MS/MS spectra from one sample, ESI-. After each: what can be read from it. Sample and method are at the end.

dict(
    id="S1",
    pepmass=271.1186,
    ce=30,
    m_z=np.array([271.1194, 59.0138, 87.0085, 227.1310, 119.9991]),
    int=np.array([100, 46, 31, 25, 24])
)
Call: Tentative composition C13H19O6-. Estimated probability 0.69. Elutes at 273 s.
Peak formulas, by exact mass: 59.0138 C2H3O2-; 87.0085 C3H3O3-; 271.1194 C13H19O6- (precursor)

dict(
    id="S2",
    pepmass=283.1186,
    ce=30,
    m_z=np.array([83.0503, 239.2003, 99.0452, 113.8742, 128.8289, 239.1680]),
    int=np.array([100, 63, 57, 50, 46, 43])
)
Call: Tentative composition C14H19O6-. A better scan would help confirm this. The spectrum may be mixed. Elutes at 273 s.

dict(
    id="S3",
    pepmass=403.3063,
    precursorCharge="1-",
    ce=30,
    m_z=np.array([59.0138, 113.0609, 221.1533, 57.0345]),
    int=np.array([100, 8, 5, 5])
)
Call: Tentative composition C22H43O6-. Estimated probability 0.57. The spectrum may be mixed. Elutes at 274 s.
Peak formulas, by exact mass: 57.0345 C3H5O-; 59.0138 C2H3O2-; 113.0609 C6H9O2-

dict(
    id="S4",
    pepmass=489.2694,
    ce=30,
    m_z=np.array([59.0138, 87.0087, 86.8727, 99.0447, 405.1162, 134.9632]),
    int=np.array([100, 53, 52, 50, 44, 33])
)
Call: Tentative composition C24H41O10-. This ion alone may not settle the call. Estimated probability 0.74. The spectrum may be mixed. Elutes at 273 s.
Peak formulas, by exact mass: 59.0138 C2H3O2-; 87.0087 C3H3O3-; 99.0447 C5H7O2-

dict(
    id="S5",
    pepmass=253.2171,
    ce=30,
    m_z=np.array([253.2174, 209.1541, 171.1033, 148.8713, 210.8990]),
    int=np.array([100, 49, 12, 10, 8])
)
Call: Ion C16H29O2-, likely [M-H]- of C16H30O2; structure open. Estimated probability 0.74. The spectrum may be mixed. Elutes at 273 s.
Peak formulas, by exact mass: 209.1541 C13H21O2-; 253.2174 C16H29O2- (precursor)

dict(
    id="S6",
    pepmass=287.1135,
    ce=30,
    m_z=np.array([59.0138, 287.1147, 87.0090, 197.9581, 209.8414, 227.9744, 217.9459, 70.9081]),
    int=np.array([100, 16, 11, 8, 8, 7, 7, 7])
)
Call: Tentative composition C13H19O7-. Estimated probability 0.56. Elutes at 271 s.
Peak formulas, by exact mass: 59.0138 C2H3O2-; 87.0090 C3H3O3-; 287.1147 C13H19O7- (precursor)

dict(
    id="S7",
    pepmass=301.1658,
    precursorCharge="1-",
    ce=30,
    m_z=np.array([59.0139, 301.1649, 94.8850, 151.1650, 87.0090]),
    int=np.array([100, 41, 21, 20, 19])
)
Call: Tentative composition C15H25O6-. Estimated probability 0.59. The spectrum may be mixed. Elutes at 273 s.
Peak formulas, by exact mass: 59.0139 C2H3O2-; 87.0090 C3H3O3-; 301.1649 C15H25O6- (precursor)

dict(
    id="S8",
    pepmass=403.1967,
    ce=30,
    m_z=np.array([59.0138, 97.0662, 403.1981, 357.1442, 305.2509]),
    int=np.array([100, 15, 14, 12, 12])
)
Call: Tentative composition C19H31O9-. Estimated probability 0.54. The spectrum may be mixed. Elutes at 273 s.
Peak formulas, by exact mass: 59.0138 C2H3O2-; 97.0662 C6H9O-; 403.1981 C19H31O9- (precursor)

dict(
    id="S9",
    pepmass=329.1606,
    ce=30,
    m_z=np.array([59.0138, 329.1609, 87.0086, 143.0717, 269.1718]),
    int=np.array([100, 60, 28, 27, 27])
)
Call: Composition C16H25O7-; not identified further. A better scan would help confirm this. Estimated probability 0.92. Elutes at 271 s.
Peak formulas, by exact mass: 59.0138 C2H3O2-; 87.0086 C3H3O3-; 143.0717 C7H11O3-; 329.1609 C16H25O7- (precursor)

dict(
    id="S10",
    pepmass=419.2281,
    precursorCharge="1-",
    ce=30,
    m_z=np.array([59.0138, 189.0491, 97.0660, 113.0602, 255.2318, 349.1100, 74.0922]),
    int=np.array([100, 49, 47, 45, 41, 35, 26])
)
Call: Composition C20H35O9-; not identified further. A better scan would help confirm this. Estimated probability 0.92. The spectrum may be mixed. Elutes at 273 s.
Peak formulas, by exact mass: 59.0138 C2H3O2-; 97.0660 C6H9O-; 113.0602 C6H9O2-

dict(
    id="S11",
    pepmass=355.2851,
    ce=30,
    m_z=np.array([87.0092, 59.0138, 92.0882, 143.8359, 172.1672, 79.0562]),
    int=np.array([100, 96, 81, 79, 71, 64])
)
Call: Tentative composition C21H39O4-. Estimated probability 0.89. The spectrum may be mixed. Elutes at 272 s.
Peak formulas, by exact mass: 59.0138 C2H3O2-; 79.0562 C6H7-; 87.0092 C3H3O3-

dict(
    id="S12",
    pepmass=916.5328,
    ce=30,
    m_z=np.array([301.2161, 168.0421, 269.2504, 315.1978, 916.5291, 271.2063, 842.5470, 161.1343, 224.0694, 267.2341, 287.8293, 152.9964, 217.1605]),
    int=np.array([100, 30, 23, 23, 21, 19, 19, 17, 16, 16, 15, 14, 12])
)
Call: Tentative composition C48H80NNaO12P-. This ion alone may not settle the call. Estimated probability 0.80. Elutes at 274 s.
Peak formulas, by exact mass: 161.1343 C12H17-; 217.1605 C15H21O-; 271.2063 C19H27O-; 916.5291 C48H80NNaO12P- (precursor)

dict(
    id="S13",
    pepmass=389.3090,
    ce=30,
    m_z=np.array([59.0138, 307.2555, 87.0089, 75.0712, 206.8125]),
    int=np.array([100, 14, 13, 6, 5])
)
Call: Ranked ion formulas (unconfirmed): C22H45O3S- (61% of fragment height). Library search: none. The spectrum may be mixed. Elutes at 271 s.

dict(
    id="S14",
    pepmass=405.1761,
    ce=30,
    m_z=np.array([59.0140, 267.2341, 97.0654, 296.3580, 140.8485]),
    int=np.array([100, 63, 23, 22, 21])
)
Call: No confident formula. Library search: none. Elutes at 273 s.

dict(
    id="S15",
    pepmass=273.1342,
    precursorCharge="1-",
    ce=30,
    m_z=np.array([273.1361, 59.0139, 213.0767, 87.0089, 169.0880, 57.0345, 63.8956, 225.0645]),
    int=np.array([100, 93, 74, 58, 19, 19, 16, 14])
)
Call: Ranked ion formulas (unconfirmed): C13H21O6- (71% of fragment height). The first would be C13H22O6 as [M-H]-. Under C13H21O6-: main product ions: 213.0767 C10H13O5-, 87.0089 C3H3O3-, 59.0139 C2H3O2-, 57.0345 C3H5O-. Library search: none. The spectrum may be mixed. Elutes at 274 s.

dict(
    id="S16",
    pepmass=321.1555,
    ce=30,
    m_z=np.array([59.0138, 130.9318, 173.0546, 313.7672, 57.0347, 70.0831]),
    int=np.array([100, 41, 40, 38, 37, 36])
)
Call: Tentative composition C14H25O8-. A better scan would help confirm this. Much of the strong signal is not assigned to this ion. Elutes at 274 s.

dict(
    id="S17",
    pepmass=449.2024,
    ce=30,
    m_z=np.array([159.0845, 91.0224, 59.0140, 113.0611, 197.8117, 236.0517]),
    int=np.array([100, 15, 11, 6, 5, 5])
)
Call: Tentative composition C20H33O11-. This ion alone may not settle the call. Much of the strong signal is not assigned to this ion. Elutes at 274 s.

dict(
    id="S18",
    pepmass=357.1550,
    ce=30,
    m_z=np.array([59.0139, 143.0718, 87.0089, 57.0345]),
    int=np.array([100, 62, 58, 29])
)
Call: Tentative composition C17H25O8-. Estimated probability 0.55. The spectrum may be mixed. Elutes at 274 s.
Peak formulas, by exact mass: 57.0345 C3H5O-; 59.0139 C2H3O2-; 87.0089 C3H3O3-; 143.0718 C7H11O3-

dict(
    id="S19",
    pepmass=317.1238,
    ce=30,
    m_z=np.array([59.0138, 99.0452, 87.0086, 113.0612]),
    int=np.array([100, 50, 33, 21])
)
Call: Tentative composition C14H21O8-. Estimated probability 0.57. The spectrum may be mixed. Elutes at 274 s.
Peak formulas, by exact mass: 59.0138 C2H3O2-; 87.0086 C3H3O3-; 99.0452 C5H7O2-; 113.0612 C6H9O2-

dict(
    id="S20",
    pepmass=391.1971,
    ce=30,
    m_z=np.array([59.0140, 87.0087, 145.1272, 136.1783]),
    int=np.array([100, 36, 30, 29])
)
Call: Tentative composition C18H31O9-. Estimated probability 0.81. Elutes at 272 s.
Peak formulas, by exact mass: 59.0140 C2H3O2-; 87.0087 C3H3O3-

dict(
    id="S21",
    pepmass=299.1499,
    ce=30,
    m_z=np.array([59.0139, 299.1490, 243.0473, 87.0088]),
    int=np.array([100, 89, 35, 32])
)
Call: Tentative composition C15H23O6-. Estimated probability 0.54. The spectrum may be mixed. Elutes at 274 s.
Peak formulas, by exact mass: 59.0139 C2H3O2-; 87.0088 C3H3O3-; 299.1490 C15H23O6- (precursor)

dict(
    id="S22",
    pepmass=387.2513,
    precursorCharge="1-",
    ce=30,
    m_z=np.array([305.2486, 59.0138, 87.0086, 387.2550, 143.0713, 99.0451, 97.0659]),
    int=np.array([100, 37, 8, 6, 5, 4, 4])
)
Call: Tentative composition C24H35O4-. Estimated probability 0.71. The spectrum may be mixed. Elutes at 274 s.
Peak formulas, by exact mass: 59.0138 C2H3O2-; 87.0086 C3H3O3-; 97.0659 C6H9O-; 99.0451 C5H7O2-; 143.0713 C7H11O3-; 305.2486 C20H33O2-; 387.2550 C24H35O4- (precursor)

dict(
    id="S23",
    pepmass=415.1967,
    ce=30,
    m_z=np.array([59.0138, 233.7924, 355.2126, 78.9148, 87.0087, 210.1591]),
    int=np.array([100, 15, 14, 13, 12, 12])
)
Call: Composition C20H31O9-; not identified further. A better scan would help confirm this. Estimated probability 0.94. The spectrum may be mixed. Elutes at 273 s.
Peak formulas, by exact mass: 59.0138 C2H3O2-; 87.0087 C3H3O3-

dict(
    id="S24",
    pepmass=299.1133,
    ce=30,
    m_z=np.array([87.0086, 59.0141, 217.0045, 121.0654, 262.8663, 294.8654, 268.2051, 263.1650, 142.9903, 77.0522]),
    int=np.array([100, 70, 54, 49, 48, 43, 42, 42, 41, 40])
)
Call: Tentative composition C14H19O7-. The spectrum may be mixed. Elutes at 273 s.

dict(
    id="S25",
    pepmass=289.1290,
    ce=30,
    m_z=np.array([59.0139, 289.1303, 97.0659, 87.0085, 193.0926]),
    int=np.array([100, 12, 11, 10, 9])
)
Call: Tentative composition C13H21O7-. Estimated probability 0.77. The spectrum may be mixed. Elutes at 271 s.
Peak formulas, by exact mass: 59.0139 C2H3O2-; 87.0085 C3H3O3-; 97.0659 C6H9O-; 289.1303 C13H21O7- (precursor)

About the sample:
Species: Caenorhabditis elegans
MS platform: Thermo Orbitrap ID-X Tribrid
Method: negative mode lipidomics, C18
Time: day 1 adult
Medium: NGM plates with OP50, 51 mM NaCl
Genotype: wild type
Material: whole worms (day 1 adults)
This injection: sample source: C.Elegans tissue
Dataset: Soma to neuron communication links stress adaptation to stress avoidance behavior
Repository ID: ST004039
